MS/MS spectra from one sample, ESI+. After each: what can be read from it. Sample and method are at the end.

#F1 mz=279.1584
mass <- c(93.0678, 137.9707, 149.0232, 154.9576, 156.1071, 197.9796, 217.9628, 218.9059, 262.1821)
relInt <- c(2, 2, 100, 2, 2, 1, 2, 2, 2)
ann <- c(NA, NA, "C8H5O3+ (loss of C8H18O)", NA, NA, NA, NA, NA, NA)
Result: C16H23O4+; most likely C16H22O4 as [M+H]+. No structure assigned. Likely class: Benzene and substituted derivatives. RT = 16.2 min.
Candidates for C16H22O4 [M+H]+, with the chance of each: Diisobutyl phthalate, CC(C)COC(=O)c1ccccc1C(=O)OCC(C)C: 0.29; Dibutyl phthalate, CCCCOC(=O)c1ccccc1C(=O)OCCCC: 0.08; Octyl hydrogen phthalate, CCCCCCCCOC(=O)c1ccccc1C(=O)O: 0.06; something else: 0.57

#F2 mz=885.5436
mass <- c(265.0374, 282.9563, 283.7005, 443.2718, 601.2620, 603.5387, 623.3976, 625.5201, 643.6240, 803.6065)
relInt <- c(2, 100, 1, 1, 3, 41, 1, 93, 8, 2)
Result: Best ion formula, uncertain: C45H83NaO13P+. RT = 17.4 min

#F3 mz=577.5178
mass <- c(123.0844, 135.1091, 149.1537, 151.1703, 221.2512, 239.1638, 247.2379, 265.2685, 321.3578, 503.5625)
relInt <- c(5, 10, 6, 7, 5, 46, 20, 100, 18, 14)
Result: Ion formula C37H69O4+; adduct and structure open. This scan alone may not settle the call. RT = 16.9 min

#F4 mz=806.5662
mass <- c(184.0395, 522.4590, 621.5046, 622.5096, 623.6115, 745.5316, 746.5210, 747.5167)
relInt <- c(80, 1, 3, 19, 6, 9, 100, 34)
ann <- c("C11H6NO2+", NA, NA, NA, "C44H79O+ (loss of C2H2NO7P)", NA, "C44H75O7P+•", "C43H74NO7P+•")
Result: C46H81NO8P+; most likely C46H80NO8P as [M+H]+. No structure assigned. RT = 17.9 min

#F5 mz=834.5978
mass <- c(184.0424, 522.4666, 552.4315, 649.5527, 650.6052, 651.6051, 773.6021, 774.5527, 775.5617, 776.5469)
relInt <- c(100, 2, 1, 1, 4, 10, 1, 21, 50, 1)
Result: Best ion formula, uncertain: C48H85NO8P+. This scan alone may not settle the call. RT = 19.8 min

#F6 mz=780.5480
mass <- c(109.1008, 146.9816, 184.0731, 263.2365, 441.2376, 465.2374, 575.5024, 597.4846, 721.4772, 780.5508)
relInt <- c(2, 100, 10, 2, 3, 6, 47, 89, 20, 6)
ann <- c(NA, "C2H5NaO4P+", NA, NA, NA, "C23H39NaO6P+", NA, NA, "C39H71NaO8P+ (loss of C3H9N)", "precursor")
Result: C42H80NNaO8P+; most likely C42H80NO8P as [M+Na]+. No structure assigned. Likely class: Glycerophospholipids. RT = 19.2 min

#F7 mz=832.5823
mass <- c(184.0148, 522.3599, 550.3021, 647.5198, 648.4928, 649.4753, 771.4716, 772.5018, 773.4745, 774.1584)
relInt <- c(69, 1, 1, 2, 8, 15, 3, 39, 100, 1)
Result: Best ion formula, uncertain: C48H83NO8P+. This scan alone may not settle the call. RT = 18.9 min

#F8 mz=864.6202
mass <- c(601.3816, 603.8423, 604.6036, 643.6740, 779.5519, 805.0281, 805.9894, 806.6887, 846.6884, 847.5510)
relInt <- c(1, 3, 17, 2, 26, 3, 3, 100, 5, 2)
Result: Best ion formula, uncertain: C46H90NO11S+. Some main peaks are unassigned, so the spectrum may be mixed. RT = 17.4 min

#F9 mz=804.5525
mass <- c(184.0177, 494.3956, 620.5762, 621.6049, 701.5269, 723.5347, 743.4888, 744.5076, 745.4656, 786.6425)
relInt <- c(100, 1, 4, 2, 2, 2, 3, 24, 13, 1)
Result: Best ion formula, uncertain: C46H79NO8P+. This scan alone may not settle the call. Some main peaks are unassigned, so the spectrum may be mixed. RT = 16.5 min

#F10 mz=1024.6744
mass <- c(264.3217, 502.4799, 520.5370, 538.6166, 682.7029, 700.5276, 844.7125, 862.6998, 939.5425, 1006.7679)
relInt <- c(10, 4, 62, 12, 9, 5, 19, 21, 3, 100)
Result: Best ion formula, uncertain: C52H98NO18+. This scan alone may not settle the call. Some main peaks are unassigned, so the spectrum may be mixed. RT = 17.8 min

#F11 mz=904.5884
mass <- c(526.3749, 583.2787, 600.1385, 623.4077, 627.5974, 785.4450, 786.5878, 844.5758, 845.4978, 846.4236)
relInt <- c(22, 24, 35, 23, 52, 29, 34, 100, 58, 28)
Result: Best ion formula, uncertain: C47H87NO13P+. RT = 17.3 min

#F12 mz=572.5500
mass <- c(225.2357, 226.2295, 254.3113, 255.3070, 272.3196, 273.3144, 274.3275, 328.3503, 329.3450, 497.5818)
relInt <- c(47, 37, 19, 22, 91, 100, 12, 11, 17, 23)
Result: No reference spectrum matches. No confident formula. RT = 16.2 min

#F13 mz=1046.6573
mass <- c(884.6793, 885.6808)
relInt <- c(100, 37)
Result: [M+Na]+ of C52H97NO18; a weak lead is iGb3Cer d18:1/16:0, CCCCCCCCCCCCCC=CC(O)C(COC1OC(CO)C(OC2OC(CO)C(O)C(OC3OC(CO)C(O)C(O)C3O)C2O)C(O)C1O)NC(=O)CCCCCCCCCCCCCCC or something close to it. This scan alone may not settle the call. RT = 17.9 min.
Candidates for C52H97NO18 [M+Na]+, with the chance of each: CCCCCCCCCCCCCC=CC(O)C(COC1OC(CO)C(OC2OC(CO)C(OC3OC(CO)C(O)C(O)C3O)C(O)C2O)C(O)C1O)NC(=O)CCCCCCCCCCCCCCC: 0.08; iGb3Cer d18:1/16:0, CCCCCCCCCCCCCC=CC(O)C(COC1OC(CO)C(OC2OC(CO)C(O)C(OC3OC(CO)C(O)C(O)C3O)C2O)C(O)C1O)NC(=O)CCCCCCCCCCCCCCC: 0.05; something else: 0.87

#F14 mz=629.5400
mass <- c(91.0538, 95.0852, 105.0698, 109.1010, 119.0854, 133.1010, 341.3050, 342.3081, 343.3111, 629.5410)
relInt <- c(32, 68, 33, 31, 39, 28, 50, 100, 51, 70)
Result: Best ion formula, uncertain: C41H71O4+. Likely class: Glycerolipids. What was isolated is the M+2 isotope of that ion. RT = 17.2 min

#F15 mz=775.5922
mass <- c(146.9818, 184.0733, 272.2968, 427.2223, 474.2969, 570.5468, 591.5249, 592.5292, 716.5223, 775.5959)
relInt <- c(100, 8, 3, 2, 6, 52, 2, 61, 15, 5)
ann <- c(NA, "C5H15NO4P+", NA, NA, "C24H45NO6P+", "C35H72NO4+", NA, "C37H70NO4+ (loss of C5H14NO4P)", "C39H75NO8P+ (loss of C3H9N)", "precursor")
Result: Best ion formula, uncertain: C42H84N2O8P+. This scan alone may not settle the call. RT = 19.6 min

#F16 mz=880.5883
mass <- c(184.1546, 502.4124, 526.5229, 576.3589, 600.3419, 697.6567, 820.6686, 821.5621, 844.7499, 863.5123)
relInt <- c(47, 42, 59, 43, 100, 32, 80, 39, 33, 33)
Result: Best ion formula, uncertain: C45H87NO13P+. This scan alone may not settle the call. Some main peaks are unassigned, so the spectrum may be mixed. RT = 17.4 min

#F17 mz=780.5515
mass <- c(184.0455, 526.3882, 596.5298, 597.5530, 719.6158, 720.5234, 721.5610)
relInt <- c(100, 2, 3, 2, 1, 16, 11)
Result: Best ion formula, uncertain: C44H79NO8P+. This scan alone may not settle the call. RT = 17.3 min

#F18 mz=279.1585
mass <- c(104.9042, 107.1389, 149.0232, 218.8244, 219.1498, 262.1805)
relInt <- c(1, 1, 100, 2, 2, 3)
ann <- c(NA, NA, "C8H5O3+ (loss of C8H18O)", NA, NA, NA)
Result: C16H23O4+; most likely C16H22O4 as [M+H]+. No structure assigned. Likely class: Benzene and substituted derivatives. RT = 17.8 min.
Candidates for C16H22O4 [M+H]+, with the chance of each: Diisobutyl phthalate, CC(C)COC(=O)c1ccccc1C(=O)OCC(C)C: 0.29; Dibutyl phthalate, CCCCOC(=O)c1ccccc1C(=O)OCCCC: 0.09; Octyl hydrogen phthalate, CCCCCCCCOC(=O)c1ccccc1C(=O)O: 0.07; something else: 0.55

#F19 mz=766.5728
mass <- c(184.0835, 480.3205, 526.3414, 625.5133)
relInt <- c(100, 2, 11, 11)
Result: Best ion formula, uncertain: C44H81NO7P+. Some main peaks are unassigned, so the spectrum may be mixed. RT = 19.7 min

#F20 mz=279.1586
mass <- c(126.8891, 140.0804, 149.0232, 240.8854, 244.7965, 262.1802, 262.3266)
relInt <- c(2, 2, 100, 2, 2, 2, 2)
ann <- c(NA, NA, "C8H5O3+ (loss of C8H18O)", NA, NA, NA, NA)
Result: C16H23O4+; most likely C16H22O4 as [M+H]+. No structure assigned. Likely class: Benzene and substituted derivatives. RT = 16.7 min.
Candidates for C16H22O4 [M+H]+, with the chance of each: Dibutyl phthalate, CCCCOC(=O)c1ccccc1C(=O)OCCCC: 0.29; Diisobutyl phthalate, CC(C)COC(=O)c1ccccc1C(=O)OCC(C)C: 0.09; Octyl hydrogen phthalate, CCCCCCCCOC(=O)c1ccccc1C(=O)O: 0.06; something else: 0.56

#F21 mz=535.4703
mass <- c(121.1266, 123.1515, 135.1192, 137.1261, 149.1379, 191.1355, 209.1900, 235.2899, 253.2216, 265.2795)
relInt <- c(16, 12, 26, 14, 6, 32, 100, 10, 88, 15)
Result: Best ion formula, uncertain: C34H63O4+. RT = 18.1 min

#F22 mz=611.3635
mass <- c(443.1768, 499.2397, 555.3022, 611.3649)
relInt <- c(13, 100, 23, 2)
ann <- c("C28H28O3P+ (loss of C12H24)", "C32H36O3P+ (loss of C8H16)", "C36H44O3P+ (loss of C4H8)", "precursor")
Result: Best ion formula, uncertain: C40H52O3P+. Likely class: Benzene and substituted derivatives. RT = 16.6 min.
Candidates for C40H51O3P [M+H]+, with the chance of each: CC(C)(C)c1ccc(OP(Oc2ccc(-c3ccccc3)cc2)Oc2ccc(C(C)(C)C)cc2C(C)(C)C)c(C(C)(C)C)c1 (in silico): 0.10; something else: 0.90

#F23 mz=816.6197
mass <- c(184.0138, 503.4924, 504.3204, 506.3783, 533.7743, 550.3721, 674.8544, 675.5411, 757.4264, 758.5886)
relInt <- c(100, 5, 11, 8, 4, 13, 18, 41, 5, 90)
ann <- c(NA, "C33H63N2O+", NA, NA, NA, NA, NA, "C37H76N2O6P+ (loss of C7H11NO2)", NA, NA)
Result: Best ion formula, uncertain: C44H87N3O8P+. This ion alone may not settle the call. RT = 19.3 min

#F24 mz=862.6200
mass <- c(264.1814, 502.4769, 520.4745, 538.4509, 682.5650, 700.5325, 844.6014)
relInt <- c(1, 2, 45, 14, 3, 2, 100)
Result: Best ion formula, uncertain: C46H88NO13+. This scan alone may not settle the call. RT = 18.4 min

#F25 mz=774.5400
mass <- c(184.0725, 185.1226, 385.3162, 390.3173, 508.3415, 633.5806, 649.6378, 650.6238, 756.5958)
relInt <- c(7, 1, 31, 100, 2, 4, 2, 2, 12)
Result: Best ion formula, uncertain: C45H77NO7P+. This scan alone may not settle the call. RT = 19.9 min

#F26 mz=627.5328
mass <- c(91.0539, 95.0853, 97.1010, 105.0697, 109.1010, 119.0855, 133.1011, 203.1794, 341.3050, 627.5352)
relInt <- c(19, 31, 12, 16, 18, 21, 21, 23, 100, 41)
ann <- c("C7H7+", "C7H11+", "C7H13+", "C8H9+", "C8H13+", "C9H11+", "C10H13+", "C15H23+", "C21H41O3+", "precursor")
Result: Best ion formula, uncertain: C41H71O4+. RT = 17.3 min

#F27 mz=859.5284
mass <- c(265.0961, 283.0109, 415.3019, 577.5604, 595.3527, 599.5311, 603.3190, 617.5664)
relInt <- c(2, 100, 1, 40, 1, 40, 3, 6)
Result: Best ion formula, uncertain: C43H81NaO13P+. This scan alone may not settle the call. RT = 16.9 min

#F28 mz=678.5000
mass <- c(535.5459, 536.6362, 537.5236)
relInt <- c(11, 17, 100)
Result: Best ion formula, uncertain: C44H69ClNO2+. This scan alone may not settle the call. RT = 18.2 min

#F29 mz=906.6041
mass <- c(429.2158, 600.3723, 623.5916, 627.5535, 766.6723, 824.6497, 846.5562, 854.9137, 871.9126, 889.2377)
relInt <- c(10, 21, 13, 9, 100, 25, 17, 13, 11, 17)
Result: Best ion formula, uncertain: C47H89NO13P+. Some main peaks are unassigned, so the spectrum may be mixed. RT = 18.0 min

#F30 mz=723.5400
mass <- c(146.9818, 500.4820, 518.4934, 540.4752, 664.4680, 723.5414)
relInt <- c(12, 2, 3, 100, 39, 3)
ann <- c("C2H5NaO4P+", NA, NA, NA, "C36H68NNaO6P+ (loss of C3H9N)", "precursor")
Result: Tentatively the lipid SM 34:2;O2 (C39H77N2O6P, [M+Na]+). RT = 16.8 min

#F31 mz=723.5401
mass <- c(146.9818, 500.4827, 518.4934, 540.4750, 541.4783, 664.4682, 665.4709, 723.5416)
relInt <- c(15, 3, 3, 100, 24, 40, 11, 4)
ann <- c("C2H5NaO4P+", NA, NA, NA, NA, "C36H68NNaO6P+ (loss of C3H9N)", NA, "precursor")
Result: Tentatively the lipid SM 34:2;O2 (C39H77N2O6P, [M+Na]+). RT = 16.4 min

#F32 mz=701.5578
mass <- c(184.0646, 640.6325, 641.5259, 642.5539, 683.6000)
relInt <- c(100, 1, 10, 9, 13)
ann <- c(NA, NA, "C38H74O5P+ (loss of CH4N2O)", NA, NA)
Result: Best ion formula, uncertain: C39H78N2O6P+. RT = 16.9 min

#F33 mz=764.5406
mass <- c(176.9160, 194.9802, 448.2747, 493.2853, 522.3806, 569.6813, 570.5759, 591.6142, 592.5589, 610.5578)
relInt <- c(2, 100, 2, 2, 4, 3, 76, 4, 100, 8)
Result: Best ion formula, uncertain: C40H79NO10P+. This scan alone may not settle the call. RT = 16.2 min

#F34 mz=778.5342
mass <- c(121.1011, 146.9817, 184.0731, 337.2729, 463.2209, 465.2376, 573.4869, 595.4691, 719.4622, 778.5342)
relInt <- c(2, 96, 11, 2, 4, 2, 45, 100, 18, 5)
ann <- c(NA, "C2H5NaO4P+", NA, NA, "C23H37NaO6P+", NA, NA, NA, "C39H69NaO8P+ (loss of C3H9N)", "precursor")
Result: Best ion formula, uncertain: C42H78NNaO8P+. RT = 17.9 min

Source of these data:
Source: Homo sapiens
Acquired on: LTQ Velos ETD
Sample metadata: method: LC-MS/MS lipidomics, positive mode; material: blood plasma; clinical group: undiagnosed disease network participant (proband or relative)
Project: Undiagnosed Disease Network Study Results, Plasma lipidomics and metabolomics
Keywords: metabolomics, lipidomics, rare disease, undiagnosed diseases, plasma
